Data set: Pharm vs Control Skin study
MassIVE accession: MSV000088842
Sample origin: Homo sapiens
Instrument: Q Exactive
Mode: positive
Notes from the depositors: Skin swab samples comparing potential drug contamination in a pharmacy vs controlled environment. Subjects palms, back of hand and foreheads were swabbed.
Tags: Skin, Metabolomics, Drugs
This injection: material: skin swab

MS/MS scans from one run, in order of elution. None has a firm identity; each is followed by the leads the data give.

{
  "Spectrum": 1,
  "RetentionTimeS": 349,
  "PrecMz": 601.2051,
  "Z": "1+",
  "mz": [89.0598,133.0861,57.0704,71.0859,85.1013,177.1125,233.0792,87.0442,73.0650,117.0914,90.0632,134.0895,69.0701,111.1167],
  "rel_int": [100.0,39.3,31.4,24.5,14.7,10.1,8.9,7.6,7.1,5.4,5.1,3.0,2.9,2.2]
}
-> Ion C32H34NaO10+, likely [M+Na]+ of C32H34O10; structure open. Another ion of the same compound would help confirm this.
Peak formulas, by exact mass: 233.0792: C11H14NaO4+; 177.1125: C8H17O4+; 133.0861: C6H13O3+; 117.0914: C6H13O2+; 89.0598: C4H9O2+; 87.0442: C4H7O2+; 85.1013: C6H13+; 73.0650: C4H9O+; 71.0859: C5H11+; 57.0704: C4H9+

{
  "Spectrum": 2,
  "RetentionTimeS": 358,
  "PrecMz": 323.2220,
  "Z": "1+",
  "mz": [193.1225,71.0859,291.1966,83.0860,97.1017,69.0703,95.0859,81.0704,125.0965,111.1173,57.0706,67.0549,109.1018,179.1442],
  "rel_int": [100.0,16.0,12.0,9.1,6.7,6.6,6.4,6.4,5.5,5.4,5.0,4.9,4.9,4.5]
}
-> Ion C19H31O4+, likely [M+H]+ of C19H30O4; structure open.
Peak formulas, by exact mass: 291.1966: C18H27O3+ (loss of CH4O); 193.1225: C12H17O2+; 179.1442: C12H19O+; 125.0965: C8H13O+; 111.1173: C8H15+; 109.1018: C8H13+; 97.1017: C7H13+; 95.0859: C7H11+; 83.0860: C6H11+; 81.0704: C6H9+; 71.0859: C5H11+; 69.0703: C5H9+; 67.0549: C5H7+; 57.0706: C4H9+

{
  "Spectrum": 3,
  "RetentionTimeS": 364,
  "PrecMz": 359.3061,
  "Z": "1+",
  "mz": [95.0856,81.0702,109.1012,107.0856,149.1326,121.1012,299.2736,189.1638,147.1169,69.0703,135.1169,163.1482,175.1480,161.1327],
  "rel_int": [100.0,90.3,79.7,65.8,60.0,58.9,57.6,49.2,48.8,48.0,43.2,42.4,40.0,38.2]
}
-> Best ion formula, uncertain: C23H39N2O+. This scan alone may not settle the call.
Peak formulas, by exact mass: 299.2736: C22H35+ (loss of CH4N2O); 189.1638: C14H21+; 175.1480: C13H19+; 163.1482: C12H19+; 161.1327: C12H17+; 149.1326: C11H17+; 147.1169: C11H15+; 135.1169: C10H15+; 121.1012: C9H13+; 109.1012: C8H13+; 107.0856: C8H11+; 95.0856: C7H11+; 81.0702: C6H9+; 69.0703: C5H9+

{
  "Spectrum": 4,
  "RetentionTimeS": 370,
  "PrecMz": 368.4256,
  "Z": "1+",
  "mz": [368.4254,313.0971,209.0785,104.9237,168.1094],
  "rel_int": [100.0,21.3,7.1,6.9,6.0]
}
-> Best ion formula, uncertain: C25H54N+.

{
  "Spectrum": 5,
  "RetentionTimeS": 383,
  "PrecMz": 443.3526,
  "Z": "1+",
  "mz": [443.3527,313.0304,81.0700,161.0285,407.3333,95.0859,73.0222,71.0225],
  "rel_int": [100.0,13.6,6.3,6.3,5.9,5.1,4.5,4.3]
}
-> Best ion formula, uncertain: C29H47O3+.
